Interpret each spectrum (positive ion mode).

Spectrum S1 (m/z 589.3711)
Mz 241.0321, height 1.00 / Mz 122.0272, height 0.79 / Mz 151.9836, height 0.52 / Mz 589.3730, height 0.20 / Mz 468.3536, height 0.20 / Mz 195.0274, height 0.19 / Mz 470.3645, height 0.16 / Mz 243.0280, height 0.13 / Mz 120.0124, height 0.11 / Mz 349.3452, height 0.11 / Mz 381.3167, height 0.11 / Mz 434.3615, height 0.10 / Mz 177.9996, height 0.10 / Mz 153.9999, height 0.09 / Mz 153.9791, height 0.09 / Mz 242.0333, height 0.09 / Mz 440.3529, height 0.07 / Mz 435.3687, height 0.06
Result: Unassigned. RT = 8.8 min

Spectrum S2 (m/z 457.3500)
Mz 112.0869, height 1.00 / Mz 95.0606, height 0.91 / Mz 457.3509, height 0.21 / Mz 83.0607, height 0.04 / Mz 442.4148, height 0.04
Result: Small ions: 112.0869 C5H10N3+, 95.0606 C5H7N2+. Formula candidates: C22H45N6O4+ (80% of fragment height). RT = 9.0 min

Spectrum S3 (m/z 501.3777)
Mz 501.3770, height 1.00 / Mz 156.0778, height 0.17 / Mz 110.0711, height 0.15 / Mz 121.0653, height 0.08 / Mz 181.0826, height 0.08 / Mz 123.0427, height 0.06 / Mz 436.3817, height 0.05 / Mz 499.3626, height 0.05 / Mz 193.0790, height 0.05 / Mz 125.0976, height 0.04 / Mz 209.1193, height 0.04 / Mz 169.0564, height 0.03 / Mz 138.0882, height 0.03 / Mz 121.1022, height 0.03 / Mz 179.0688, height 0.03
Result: Small ions: 121.1022 C9H13+, 121.0653 C8H9O+, 110.0711 C5H8N3+. RT = 9.1 min

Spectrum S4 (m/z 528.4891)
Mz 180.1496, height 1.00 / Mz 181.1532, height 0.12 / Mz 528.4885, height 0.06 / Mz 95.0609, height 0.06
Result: Best ion formula, uncertain: C34H62N3O+. (p = 0.76). RT = 9.1 min

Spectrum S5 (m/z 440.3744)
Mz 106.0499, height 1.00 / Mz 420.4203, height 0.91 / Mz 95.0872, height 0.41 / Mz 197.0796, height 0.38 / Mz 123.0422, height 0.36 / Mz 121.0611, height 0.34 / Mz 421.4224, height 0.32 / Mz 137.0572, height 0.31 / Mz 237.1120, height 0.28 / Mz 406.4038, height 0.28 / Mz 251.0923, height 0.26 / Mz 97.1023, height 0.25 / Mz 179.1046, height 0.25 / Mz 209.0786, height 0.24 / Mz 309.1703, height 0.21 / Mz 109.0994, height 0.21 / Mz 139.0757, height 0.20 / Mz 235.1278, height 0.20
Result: Best ion formula, uncertain: C26H50NO4+. Much of the strong signal is not assigned to this ion. RT = 9.3 min

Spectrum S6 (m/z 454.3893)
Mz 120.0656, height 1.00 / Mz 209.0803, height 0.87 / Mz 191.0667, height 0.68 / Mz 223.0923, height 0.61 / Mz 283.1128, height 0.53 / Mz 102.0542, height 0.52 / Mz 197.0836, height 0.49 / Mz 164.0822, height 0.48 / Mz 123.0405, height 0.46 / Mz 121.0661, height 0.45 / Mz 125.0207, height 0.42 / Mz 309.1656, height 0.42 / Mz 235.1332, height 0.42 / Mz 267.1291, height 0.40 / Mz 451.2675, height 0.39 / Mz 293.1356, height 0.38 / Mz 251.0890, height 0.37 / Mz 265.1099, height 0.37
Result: Ion formula C27H52NO4+; adduct and structure open. A better scan would help confirm this. RT = 9.4 min

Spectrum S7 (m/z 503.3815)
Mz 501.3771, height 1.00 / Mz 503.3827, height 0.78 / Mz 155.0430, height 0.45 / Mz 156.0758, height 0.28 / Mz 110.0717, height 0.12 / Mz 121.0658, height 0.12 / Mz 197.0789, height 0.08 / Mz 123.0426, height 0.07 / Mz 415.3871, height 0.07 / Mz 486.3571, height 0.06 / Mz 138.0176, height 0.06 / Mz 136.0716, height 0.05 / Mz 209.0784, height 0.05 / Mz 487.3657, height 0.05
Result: Ion formula C28H52N2NaO4+; adduct and structure open. Another ion of the same compound would help confirm this. RT = 9.4 min

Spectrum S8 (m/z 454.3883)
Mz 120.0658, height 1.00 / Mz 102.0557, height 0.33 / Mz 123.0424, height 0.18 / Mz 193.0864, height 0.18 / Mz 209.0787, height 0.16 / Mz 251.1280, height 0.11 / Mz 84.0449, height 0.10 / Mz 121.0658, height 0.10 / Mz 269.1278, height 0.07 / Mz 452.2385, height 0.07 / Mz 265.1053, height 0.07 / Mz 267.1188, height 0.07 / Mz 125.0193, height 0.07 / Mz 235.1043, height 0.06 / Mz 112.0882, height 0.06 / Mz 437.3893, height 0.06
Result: Best ion formula, uncertain: C27H52NO4+. Class: Carboxylic acids and derivatives. (p = 0.79). RT = 9.4 min

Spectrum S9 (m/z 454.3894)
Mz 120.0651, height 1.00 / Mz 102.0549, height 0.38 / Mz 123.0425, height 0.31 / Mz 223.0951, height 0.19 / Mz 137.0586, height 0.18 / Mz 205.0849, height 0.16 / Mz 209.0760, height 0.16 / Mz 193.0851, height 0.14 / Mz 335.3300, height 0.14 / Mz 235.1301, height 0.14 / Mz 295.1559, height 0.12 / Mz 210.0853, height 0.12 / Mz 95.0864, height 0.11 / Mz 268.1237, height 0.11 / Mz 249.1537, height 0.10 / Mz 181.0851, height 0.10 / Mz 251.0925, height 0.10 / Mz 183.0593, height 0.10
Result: Ion formula C27H52NO4+; adduct and structure open. RT = 9.5 min

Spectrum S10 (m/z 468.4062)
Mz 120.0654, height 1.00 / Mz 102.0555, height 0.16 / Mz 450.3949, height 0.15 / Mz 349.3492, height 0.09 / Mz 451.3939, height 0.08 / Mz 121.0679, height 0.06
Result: Precursor loses H2O to 450.3949. A weak lead: FA 24:1 amide of threonine, C28H53NO4, [M+H]+. (p = 0.51). RT = 9.6 min

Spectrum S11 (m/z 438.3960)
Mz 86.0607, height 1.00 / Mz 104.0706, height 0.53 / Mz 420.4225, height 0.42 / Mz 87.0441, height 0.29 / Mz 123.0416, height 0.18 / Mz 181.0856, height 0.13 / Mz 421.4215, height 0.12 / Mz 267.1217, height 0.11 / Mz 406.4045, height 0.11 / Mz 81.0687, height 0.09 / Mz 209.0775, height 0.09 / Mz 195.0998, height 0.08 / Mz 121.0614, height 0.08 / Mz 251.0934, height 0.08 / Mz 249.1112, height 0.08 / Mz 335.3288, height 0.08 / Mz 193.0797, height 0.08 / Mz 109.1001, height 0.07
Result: A weak lead: FA 23:1 amide of gamma-aminobutyric acid, C27H51NO3, [M+H]+. (p = 0.67). RT = 9.6 min

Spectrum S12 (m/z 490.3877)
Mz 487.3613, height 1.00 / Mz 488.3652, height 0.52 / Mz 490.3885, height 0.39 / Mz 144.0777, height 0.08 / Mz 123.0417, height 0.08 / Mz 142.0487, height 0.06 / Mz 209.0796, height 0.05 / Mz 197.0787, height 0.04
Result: Ion formula C28H53NNaO4+; adduct and structure open. Another ion of the same compound would help confirm this. RT = 9.6 min

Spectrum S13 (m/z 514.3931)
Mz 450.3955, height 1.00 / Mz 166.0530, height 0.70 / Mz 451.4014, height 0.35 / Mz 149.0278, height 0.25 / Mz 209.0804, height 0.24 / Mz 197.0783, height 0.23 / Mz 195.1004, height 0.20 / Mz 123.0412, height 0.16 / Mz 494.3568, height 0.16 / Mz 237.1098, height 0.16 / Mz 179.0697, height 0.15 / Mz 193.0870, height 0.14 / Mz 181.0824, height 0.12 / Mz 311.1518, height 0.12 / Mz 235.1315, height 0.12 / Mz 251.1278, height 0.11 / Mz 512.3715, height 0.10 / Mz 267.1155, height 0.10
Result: C29H56NO4S+; most likely C29H55NO4S as [M+H]+. No structure assigned. (p = 0.70). RT = 9.6 min

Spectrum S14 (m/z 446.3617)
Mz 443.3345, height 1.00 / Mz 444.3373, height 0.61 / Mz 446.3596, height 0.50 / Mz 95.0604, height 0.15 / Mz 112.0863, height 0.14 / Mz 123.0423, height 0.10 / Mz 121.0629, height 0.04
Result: Best ion formula, uncertain: C28H48NO3+. A better scan would help confirm this. Much of the strong signal is not assigned to this ion. RT = 9.8 min

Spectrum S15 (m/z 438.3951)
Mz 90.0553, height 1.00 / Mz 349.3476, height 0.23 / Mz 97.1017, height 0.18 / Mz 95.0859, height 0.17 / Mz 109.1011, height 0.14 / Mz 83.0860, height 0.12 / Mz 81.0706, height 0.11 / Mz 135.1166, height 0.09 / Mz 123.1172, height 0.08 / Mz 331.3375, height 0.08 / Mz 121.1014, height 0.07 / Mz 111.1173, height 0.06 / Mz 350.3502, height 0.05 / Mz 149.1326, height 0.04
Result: A weak lead: FA 24:1 amide of alanine, C27H51NO3, [M+H]+. (p = 0.89). RT = 9.9 min

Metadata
Acquired on: maXis
Run details: run type: standard; material: synthetic N-acyl amide mixture from C24:1 fatty acid; method: LC-MS/MS positive mode, maXis Q-ToF
Project: Synthetic mixtures of acyl amides
